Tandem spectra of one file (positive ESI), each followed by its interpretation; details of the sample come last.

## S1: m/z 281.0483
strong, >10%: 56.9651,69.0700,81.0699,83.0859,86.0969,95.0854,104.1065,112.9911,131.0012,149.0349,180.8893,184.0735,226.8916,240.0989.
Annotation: Reads as inorganic or metal-containing ion. A better scan would help confirm this. The spectrum may be mixed. Eluted at 15.8 min. Collision energy 32.

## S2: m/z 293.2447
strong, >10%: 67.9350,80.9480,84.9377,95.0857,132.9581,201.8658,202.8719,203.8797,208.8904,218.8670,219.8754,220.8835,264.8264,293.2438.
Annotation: Reads as inorganic or metal-containing ion. The spectrum may be mixed. Eluted at 15.9 min. Collision energy 32.

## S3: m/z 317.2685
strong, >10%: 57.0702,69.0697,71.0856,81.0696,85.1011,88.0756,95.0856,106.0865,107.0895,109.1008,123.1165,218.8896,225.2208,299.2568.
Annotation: Low-mass fragments fit 109.1008 C8H13+, 106.0865 C4H12NO2+, 95.0856 C7H11+, 88.0756 C4H10NO+, 85.1011 C6H13+, 81.0696 C6H9+, 71.0856 C5H11+, 69.0697 C5H9+, 57.0702 C4H9+. The spectrum may be mixed. Eluted at 15.9 min. Collision energy 32.

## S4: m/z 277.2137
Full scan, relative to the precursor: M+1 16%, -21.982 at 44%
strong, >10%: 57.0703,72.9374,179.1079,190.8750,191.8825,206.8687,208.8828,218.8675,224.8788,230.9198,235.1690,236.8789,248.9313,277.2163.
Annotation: Best ion formula, uncertain: C18H29O2+. Eluted at 15.9 min. Collision energy 32.

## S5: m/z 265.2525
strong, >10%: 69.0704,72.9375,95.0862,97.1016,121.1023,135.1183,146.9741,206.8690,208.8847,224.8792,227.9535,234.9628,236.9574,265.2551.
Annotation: Low-mass fragments fit 97.1016 C7H13+, 69.0704 C5H9+. The spectrum may be mixed. Eluted at 15.9 min. Collision energy 32.

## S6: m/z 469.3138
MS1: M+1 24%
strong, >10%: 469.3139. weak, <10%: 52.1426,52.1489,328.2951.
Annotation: Best ion formula, uncertain: C22H47NO7P+. What was isolated is the M+1 isotope of that ion. Eluted at 15.9 min. Collision energy 32.

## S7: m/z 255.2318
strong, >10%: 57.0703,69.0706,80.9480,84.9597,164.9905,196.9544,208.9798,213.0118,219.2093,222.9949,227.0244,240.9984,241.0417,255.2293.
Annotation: Best ion formula, uncertain: C16H31O2+. Some main peaks are unassigned, so the spectrum may be mixed. The spectrum may be mixed. Eluted at 15.9 min. Collision energy 32.

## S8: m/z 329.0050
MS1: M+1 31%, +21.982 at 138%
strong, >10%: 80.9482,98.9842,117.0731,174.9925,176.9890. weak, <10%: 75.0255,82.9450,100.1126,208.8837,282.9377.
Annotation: Reads as inorganic or metal-containing ion. Eluted at 15.9 min. Collision energy 32.

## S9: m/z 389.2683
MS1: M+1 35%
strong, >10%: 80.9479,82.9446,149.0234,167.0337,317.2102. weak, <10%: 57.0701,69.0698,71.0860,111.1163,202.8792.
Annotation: Ranked ion formulas (unconfirmed): C24H37O4+ 0.71. Under C24H37O4+: assigned ions: 167.0337 C8H7O4+, 149.0234 C8H5O3+, 111.1163 C8H15+, 71.0860 C5H11+, 69.0698 C5H9+, 57.0701 C4H9+. Eluted at 15.9 min. Collision energy 32.

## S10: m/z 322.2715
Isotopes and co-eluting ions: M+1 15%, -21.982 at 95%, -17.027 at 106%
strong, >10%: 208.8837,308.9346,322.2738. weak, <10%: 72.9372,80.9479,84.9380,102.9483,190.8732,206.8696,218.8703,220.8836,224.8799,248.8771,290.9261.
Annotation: Composition C18H37NNaO2+; not identified further. This ion alone may not settle the call. Eluted at 15.9 min. Collision energy 32.

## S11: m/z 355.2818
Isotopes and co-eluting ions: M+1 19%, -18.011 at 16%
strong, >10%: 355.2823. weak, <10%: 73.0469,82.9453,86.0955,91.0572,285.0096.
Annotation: Reads as siloxane background ion. Eluted at 15.9 min. Collision energy 32.

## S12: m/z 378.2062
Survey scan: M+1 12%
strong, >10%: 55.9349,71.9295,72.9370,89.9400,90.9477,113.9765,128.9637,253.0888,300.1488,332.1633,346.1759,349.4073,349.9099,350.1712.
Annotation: Probably not a sample metabolite as such: iron adduct ion, FeC17H38O5+. Eluted at 16.0 min. Collision energy 32.

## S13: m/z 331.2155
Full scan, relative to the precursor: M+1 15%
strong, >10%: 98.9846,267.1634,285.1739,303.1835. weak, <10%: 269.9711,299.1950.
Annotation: Precursor loses C2H4 to 303.1835, C2H6O to 285.1739. Eluted at 16.0 min. Collision energy 32.

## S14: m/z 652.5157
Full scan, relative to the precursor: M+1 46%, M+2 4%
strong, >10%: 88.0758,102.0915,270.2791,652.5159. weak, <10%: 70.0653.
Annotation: Ranked ion formulas (unconfirmed): C38H70NO7+ 0.87. If right, neutral C38H69NO7, [M+H]+. Under C38H70NO7+: main product ions: 270.2791 C17H36NO+, 102.0915 C5H12NO+, 88.0758 C4H10NO+, 70.0653 C4H8N+. Eluted at 16.0 min. Collision energy 32.

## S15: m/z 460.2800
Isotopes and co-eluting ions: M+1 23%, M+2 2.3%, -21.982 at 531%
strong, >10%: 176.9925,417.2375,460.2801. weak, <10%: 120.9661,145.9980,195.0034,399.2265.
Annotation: A weak lead: LPE O-16:1, C21H44NO6P, [M+Na]+. Eluted at 16.0 min. Collision energy 32.
Fragment ions: m/z 460.2801 C21H44NNaO6P+ precursor | m/z 417.2375 C19H39NaO6P+ loss of C2H5N | m/z 399.2265 C19H37NaO5P+ loss of C2H7NO | m/z 195.0034 C3H9NaO6P+ | m/z 176.9925 C3H7NaO5P+ | m/z 145.9980 C2H6NNaO3P+

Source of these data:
Organism: Homo sapiens
Acquired on: Thermo Q Exactive HF-X Orbitrap
Material: seminal plasma
Birth outcome: Live birth
Clinical group: low semen quality
Sample: seminal quality: LSQ; chromatography: Reversed phase; Acquity UPLC HSS T3 C18 (100 x 2.1mm, 1.8um)
Study: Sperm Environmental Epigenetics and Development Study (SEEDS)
